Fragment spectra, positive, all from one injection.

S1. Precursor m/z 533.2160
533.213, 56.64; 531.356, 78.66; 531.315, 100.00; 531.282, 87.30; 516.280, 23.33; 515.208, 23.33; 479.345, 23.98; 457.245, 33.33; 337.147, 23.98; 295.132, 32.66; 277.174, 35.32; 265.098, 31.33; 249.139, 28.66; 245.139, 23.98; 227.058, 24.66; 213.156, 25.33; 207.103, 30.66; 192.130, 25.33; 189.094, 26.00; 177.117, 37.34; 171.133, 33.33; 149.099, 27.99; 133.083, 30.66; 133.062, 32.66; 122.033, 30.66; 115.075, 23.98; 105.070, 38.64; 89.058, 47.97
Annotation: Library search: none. No confident formula. Small ions: 115.075 C6H11O2+, 105.070 C8H9+. Retention 5.0 min.

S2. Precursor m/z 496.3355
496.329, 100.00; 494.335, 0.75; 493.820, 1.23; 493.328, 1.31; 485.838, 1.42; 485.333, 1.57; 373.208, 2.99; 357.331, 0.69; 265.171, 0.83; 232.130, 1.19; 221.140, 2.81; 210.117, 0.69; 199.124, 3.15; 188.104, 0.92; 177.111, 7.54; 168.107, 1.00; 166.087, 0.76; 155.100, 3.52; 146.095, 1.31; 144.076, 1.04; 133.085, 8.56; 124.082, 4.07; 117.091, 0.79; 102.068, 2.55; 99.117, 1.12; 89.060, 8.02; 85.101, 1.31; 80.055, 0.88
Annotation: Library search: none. No confident formula. Small ions: 144.076 C5H10N3O2+, 117.091 C6H13O2+, 99.117 C7H15+, 89.060 C4H9O2+, 85.101 C6H13+. Retention 7.5 min.

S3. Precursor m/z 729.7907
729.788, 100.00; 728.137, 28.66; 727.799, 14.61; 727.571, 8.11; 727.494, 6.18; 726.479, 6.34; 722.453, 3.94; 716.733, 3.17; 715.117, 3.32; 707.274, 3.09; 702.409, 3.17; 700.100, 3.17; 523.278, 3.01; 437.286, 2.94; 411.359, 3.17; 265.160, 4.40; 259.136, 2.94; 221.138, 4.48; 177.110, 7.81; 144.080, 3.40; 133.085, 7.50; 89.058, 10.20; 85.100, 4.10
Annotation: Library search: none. No confident formula. Small ions: 144.080 C10H10N+, 85.100 C6H13+. Retention 7.7 min.

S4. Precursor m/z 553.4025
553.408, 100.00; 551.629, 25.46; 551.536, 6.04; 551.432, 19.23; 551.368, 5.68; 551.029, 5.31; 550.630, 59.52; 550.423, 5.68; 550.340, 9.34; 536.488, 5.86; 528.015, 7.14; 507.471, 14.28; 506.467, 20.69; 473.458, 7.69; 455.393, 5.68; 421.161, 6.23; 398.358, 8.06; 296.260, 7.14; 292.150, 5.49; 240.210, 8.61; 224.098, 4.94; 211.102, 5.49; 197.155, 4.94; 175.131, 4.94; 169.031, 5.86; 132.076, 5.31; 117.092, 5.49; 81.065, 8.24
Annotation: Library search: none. No confident formula. Retention 8.6 min.

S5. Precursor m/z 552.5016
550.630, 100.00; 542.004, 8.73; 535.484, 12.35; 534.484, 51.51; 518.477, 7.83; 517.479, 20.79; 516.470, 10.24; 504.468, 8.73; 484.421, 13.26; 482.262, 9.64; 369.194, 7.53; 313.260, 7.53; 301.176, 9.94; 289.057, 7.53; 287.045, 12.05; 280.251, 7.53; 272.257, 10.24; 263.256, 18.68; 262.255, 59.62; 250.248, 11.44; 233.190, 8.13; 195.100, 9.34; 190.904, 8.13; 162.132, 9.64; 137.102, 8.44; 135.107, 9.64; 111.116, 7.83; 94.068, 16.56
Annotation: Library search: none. No confident formula. Small ions: 111.116 C8H15+. Retention 9.0 min.
